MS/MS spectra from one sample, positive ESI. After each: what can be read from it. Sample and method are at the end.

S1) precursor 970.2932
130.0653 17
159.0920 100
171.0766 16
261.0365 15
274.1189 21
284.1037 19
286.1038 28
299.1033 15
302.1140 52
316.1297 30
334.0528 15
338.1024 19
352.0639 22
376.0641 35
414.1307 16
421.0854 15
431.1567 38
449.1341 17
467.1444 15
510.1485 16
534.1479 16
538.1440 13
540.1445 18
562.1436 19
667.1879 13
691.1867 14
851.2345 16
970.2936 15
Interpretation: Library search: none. Formula: undetermined. Fragments with one fitting formula: 159.0920 C10H11N2+, 130.0653 C9H8N+. Commonly read as 159.0920 (tryptophan immonium), 130.0653 (indole methylene), though other structures fit. Observed at 2.7 min.

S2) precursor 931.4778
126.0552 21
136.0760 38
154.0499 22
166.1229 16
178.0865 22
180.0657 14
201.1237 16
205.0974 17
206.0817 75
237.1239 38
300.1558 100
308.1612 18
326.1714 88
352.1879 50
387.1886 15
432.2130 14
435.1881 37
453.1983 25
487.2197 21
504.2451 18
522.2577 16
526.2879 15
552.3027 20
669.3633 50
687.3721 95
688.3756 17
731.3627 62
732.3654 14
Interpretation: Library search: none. Formula: undetermined. Fragments with one fitting formula: 166.1229 C10H16NO+, 154.0499 C7H8NO3+, 136.0760 C8H10NO+, 126.0552 C6H8NO2+. Commonly read as 136.0760 (tyrosine immonium), though other structures fit. Observed at 2.5 min.

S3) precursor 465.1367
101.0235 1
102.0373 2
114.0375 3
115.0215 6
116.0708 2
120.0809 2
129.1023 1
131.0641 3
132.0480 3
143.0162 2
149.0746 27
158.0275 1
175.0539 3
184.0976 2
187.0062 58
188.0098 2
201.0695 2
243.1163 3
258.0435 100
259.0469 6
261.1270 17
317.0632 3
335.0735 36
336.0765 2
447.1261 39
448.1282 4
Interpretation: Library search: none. Candidate ion formulas, none certain: C18H29N2O8S2+ (97% of fragment height). Precursor loses H2O to 447.1261. Observed at 2.8 min.

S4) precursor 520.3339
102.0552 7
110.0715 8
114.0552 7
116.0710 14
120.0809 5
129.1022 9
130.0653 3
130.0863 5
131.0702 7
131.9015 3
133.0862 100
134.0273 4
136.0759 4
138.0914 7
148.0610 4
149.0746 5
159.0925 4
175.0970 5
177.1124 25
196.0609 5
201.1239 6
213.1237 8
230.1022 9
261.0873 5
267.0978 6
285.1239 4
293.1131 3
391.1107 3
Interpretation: [M+NH4]+ of C22H46O12, probably undecaethylene glycol, OCCOCCOCCOCCOCCOCCOCCOCCOCCOCCOCCO. Estimated probability 0.83. Observed at 2.7 min.
Fragment ions: 230.1022: C10H16NO5+ | 196.0609: C9H10NO4+ | 177.1124: C8H17O4+ (*CCOCCOCCOCCO) | 175.0970: C8H15O4+ | 133.0862: C6H13O3+ (*CCOCCOCCO) | 131.0702: C6H11O3+
Possible structures for C22H46O12 [M+NH4]+ (probability): undecaethylene glycol, OCCOCCOCCOCCOCCOCCOCCOCCOCCOCCOCCO (0.83) | not listed (0.17)

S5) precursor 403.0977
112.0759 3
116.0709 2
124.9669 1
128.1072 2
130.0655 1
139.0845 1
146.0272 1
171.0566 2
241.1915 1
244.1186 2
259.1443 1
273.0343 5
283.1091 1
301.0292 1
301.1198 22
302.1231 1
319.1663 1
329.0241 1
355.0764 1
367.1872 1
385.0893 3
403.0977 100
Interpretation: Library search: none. Formula: undetermined. Fragments with one fitting formula: 128.1072 C7H14NO+, 116.0709 C5H10NO2+, 112.0759 C6H10NO+. Observed at 2.7 min.

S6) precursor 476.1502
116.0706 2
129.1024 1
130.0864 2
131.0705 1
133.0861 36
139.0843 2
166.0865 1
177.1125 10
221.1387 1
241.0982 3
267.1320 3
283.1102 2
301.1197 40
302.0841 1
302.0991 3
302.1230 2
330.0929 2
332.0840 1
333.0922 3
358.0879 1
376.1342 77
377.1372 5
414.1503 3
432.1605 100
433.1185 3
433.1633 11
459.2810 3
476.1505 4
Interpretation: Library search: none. Candidate ion formulas, none certain: C18H26N3O12+ (80% of fragment height). Precursor loses CO2 to 432.1605. Fragments with one fitting formula: 133.0861 C6H13O3+. Commonly read as 133.0861 (polyethylene glycol unit), though other structures fit. Observed at 2.6 min.

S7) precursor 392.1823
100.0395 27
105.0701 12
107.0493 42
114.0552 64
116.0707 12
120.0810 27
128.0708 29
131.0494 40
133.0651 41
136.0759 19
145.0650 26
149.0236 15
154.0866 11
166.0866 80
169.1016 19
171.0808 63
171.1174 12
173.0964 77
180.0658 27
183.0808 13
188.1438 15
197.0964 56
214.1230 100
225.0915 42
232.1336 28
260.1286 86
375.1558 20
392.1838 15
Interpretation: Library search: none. Candidate ion formulas, none certain: C19H26N3O6+ (100% of fragment height). The first would be C19H25N3O6 as [M+H]+. If C19H26N3O6+: main product ions: 375.1558 C19H23N2O6+, 260.1286 C15H18NO3+, 232.1336 C14H18NO2+, 225.0915 C15H13O2+, 214.1230 C14H16NO+, 197.0964 C14H13O+, 188.1438 C13H18N+, 183.0808 C13H11O+, 180.0658 C9H10NO3+, 173.0964 C12H13O+, 171.1174 C13H15+, 171.0808 C12H11O+, 169.1016 C13H13+, 166.0866 C9H12NO2+, 154.0866 C8H12NO2+, 149.0236 C8H5O3+, 145.0650 C10H9O+, 136.0759 C8H10NO+, 133.0651 C9H9O+, 131.0494 C9H7O+, 128.0708 C6H10NO2+, 120.0810 C8H10N+, 116.0707 C5H10NO2+, 114.0552 C5H8NO2+, 107.0493 C7H7O+, 105.0701 C8H9+, 100.0395 C4H6NO2+. Precursor loses NH3 to 375.1558. Observed at 2.5 min.

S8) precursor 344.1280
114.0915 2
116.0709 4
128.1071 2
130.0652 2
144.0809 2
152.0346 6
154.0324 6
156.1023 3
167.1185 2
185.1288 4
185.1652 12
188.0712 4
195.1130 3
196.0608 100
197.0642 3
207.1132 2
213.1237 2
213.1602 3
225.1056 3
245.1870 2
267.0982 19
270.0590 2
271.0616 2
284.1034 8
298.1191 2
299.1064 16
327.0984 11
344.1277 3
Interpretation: Best ion formula, uncertain: C14H22N3O5S+. Estimated probability 0.55. Observed at 2.7 min.
Fragment ions: 344.1277: C14H22N3O5S+ (precursor) | 299.1064: C13H19N2O4S+ (loss of CH3NO) | 267.0982: C12H15N2O5+ (loss of C2H7NS) | 196.0608: C9H10NO4+ | 188.0712: C11H10NO2+ | 154.0324: C7H8NOS+ | 152.0346: C7H6NO3+

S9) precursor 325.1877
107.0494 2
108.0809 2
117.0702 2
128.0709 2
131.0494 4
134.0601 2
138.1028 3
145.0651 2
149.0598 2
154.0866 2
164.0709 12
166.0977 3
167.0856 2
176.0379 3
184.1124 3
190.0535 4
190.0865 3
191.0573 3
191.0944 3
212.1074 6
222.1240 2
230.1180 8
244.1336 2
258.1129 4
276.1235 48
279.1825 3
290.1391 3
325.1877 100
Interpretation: Best ion formula, uncertain: C15H25N4O4+. The call may need more than this one scan. Observed at 2.4 min.

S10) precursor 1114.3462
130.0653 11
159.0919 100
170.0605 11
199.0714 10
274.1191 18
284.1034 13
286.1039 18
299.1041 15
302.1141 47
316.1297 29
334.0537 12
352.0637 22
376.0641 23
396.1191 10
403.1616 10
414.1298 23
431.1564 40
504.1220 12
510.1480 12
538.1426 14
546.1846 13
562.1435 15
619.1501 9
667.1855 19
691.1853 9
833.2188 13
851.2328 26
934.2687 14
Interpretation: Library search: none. Formula: undetermined. Fragments with one fitting formula: 159.0919 C10H11N2+, 130.0653 C9H8N+. Commonly read as 159.0919 (tryptophan immonium), though other structures fit. Observed at 2.6 min.

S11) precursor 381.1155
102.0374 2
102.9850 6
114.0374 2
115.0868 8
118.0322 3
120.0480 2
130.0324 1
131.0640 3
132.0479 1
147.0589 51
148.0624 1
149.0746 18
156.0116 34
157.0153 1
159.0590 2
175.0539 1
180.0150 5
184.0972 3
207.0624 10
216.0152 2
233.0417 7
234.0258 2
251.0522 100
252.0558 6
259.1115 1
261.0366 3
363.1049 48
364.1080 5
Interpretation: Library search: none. Candidate ion formulas, none certain: C14H25N2O6S2+ (96% of fragment height). Precursor loses H2O to 363.1049. Fragments with one fitting formula: 115.0868 C5H11N2O+. Observed at 2.7 min.

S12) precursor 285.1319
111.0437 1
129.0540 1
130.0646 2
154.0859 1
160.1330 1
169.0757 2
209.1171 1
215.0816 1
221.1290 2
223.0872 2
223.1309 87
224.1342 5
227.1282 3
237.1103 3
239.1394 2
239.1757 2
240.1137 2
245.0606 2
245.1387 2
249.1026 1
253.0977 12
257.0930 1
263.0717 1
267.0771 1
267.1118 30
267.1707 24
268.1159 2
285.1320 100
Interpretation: Best ion formula, uncertain: C14H21O6+. The call may need more than this one scan. Observed at 2.6 min.

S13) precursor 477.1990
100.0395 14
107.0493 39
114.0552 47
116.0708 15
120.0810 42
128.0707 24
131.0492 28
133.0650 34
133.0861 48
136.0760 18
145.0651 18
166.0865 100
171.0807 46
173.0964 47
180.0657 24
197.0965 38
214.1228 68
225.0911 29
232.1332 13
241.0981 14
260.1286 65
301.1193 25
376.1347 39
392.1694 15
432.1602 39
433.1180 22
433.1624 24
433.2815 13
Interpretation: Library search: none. Formula: undetermined. Fragments with one fitting formula: 136.0760 C8H10NO+, 133.0861 C6H13O3+, 128.0707 C6H10NO2+, 120.0810 C8H10N+, 116.0708 C5H10NO2+, 114.0552 C5H8NO2+, 107.0493 C7H7O+, 100.0395 C4H6NO2+. Commonly read as 136.0760 (tyrosine immonium), 133.0861 (polyethylene glycol unit), 120.0810 (phenylalanine immonium), though other structures fit. Observed at 2.6 min.

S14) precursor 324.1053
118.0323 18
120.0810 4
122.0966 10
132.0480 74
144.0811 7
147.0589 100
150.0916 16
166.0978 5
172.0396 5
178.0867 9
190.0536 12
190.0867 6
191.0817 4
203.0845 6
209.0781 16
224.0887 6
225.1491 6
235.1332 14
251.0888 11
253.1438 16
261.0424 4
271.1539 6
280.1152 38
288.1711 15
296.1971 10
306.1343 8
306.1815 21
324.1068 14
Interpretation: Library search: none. Formula: undetermined. Precursor loses CO2 to 280.1152. Fragments with one fitting formula: 150.0916 C9H12NO+, 144.0811 C10H10N+, 122.0966 C8H12N+. Observed at 2.6 min.

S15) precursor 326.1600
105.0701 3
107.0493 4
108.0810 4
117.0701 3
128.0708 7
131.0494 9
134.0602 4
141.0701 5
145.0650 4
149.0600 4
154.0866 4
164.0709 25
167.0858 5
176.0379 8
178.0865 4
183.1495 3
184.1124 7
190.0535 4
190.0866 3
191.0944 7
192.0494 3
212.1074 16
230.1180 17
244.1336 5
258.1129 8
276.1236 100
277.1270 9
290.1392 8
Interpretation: C16H24NO6+; most likely C16H23NO6 as [M+H]+. No structure assigned. Estimated probability 0.75. Observed at 2.4 min.
Fragment ions: 290.1392: C16H20NO4+ (loss of 2 H2O) | 276.1236: C15H18NO4+ (loss of CH6O2) | 258.1129: C15H16NO3+ (loss of CH8O3) | 244.1336: C15H18NO2+ (loss of CH6O4) | 230.1180: C14H16NO2+ (loss of C2H8O4) | 212.1074: C14H14NO+ | 184.1124: C13H14N+ | 178.0865: C10H12NO2+ | 167.0858: C13H11+ | 164.0709: C9H10NO2+ | 141.0701: C11H9+ | 134.0602: C8H8NO+ | 131.0494: C9H7O+ | 128.0708: C6H10NO2+

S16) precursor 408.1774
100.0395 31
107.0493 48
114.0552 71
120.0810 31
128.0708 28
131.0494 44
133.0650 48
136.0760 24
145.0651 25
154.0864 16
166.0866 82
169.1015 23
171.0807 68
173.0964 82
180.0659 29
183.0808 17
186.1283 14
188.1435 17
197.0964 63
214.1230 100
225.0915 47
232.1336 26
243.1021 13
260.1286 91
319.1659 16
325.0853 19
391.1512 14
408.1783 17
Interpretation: Best ion formula, uncertain: C19H26N3O7+. Another ion of the same compound would help confirm this. Estimated probability 0.85. Observed at 2.5 min.
Fragment ions: 408.1783: C19H26N3O7+ (precursor) | 391.1512: C19H23N2O7+ (loss of NH3) | 319.1659: C17H23N2O4+ (loss of C2H3NO3) | 260.1286: C15H18NO3+ | 243.1021: C15H15O3+ | 232.1336: C14H18NO2+ | 225.0915: C15H13O2+ | 214.1230: C14H16NO+ | 197.0964: C14H13O+ | 188.1435: C13H18N+ | 186.1283: C13H16N+ | 183.0808: C13H11O+ | 180.0659: C9H10NO3+ | 173.0964: C12H13O+ | 171.0807: C12H11O+ | 169.1015: C13H13+ | 166.0866: C9H12NO2+ | 154.0864: C8H12NO2+ | 145.0651: C10H9O+ | 136.0760: C8H10NO+ | 133.0650: C9H9O+ | 131.0494: C9H7O+ | 128.0708: C6H10NO2+ | 120.0810: C8H10N+ | 114.0552: C5H8NO2+ | 107.0493: C7H7O+ | 100.0395: C4H6NO2+

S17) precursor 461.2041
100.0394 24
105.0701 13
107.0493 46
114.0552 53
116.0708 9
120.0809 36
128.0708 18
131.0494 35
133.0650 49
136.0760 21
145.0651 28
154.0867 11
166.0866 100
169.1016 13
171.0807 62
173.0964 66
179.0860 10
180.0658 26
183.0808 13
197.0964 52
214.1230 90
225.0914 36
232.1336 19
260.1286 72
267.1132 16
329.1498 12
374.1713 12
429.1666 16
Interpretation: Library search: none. Candidate ion formulas, none certain: C20H34N2O8P+ (100% of fragment height). Fragments with one fitting formula: 169.1016 C13H13+, 154.0867 C8H12NO2+, 136.0760 C8H10NO+, 128.0708 C6H10NO2+, 120.0809 C8H10N+, 116.0708 C5H10NO2+, 114.0552 C5H8NO2+, 107.0493 C7H7O+, 105.0701 C8H9+, 100.0394 C4H6NO2+. Commonly read as 136.0760 (tyrosine immonium), 120.0809 (phenylalanine immonium), though other structures fit. Observed at 2.6 min.

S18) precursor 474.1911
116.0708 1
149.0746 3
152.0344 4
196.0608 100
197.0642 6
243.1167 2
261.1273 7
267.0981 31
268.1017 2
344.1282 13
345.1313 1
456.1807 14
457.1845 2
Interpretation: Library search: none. Candidate ion formulas, none certain: C20H32N3O8S+ (96% of fragment height). Precursor loses H2O to 456.1807. Observed at 2.8 min.

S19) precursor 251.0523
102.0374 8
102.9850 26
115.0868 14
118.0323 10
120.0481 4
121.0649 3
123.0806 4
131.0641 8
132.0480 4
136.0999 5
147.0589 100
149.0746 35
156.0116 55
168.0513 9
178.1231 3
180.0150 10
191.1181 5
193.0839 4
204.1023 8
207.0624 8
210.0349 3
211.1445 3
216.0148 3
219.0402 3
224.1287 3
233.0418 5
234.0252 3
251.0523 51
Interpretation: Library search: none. Candidate ion formulas, none certain: C8H15N2O3S2+ (87% of fragment height). The first would be C8H14N2O3S2 as [M+H]+. If C8H15N2O3S2+: assigned ions: 233.0418 C8H13N2O2S2+, 207.0624 C7H15N2OS2+, 180.0150 C5H10NO2S2+, 168.0513 C5H14NOS2+, 156.0116 C6H6NO2S+, 149.0746 C5H13N2OS+, 147.0589 C5H11N2OS+, 132.0480 C5H10NOS+, 131.0641 C5H11N2S+, 120.0481 C4H10NOS+, 118.0323 C4H8NOS+, 115.0868 C5H11N2O+, 102.9850 C3H3O2S+, 102.0374 C4H8NS+. Observed at 2.7 min.

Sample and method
Organism: Streptomyces sp.
Instrument: Q Exactive
Method: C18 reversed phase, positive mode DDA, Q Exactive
Time: 14 days
Extract: methanol
Material: culture extract
Medium: ISP-2 agar
Data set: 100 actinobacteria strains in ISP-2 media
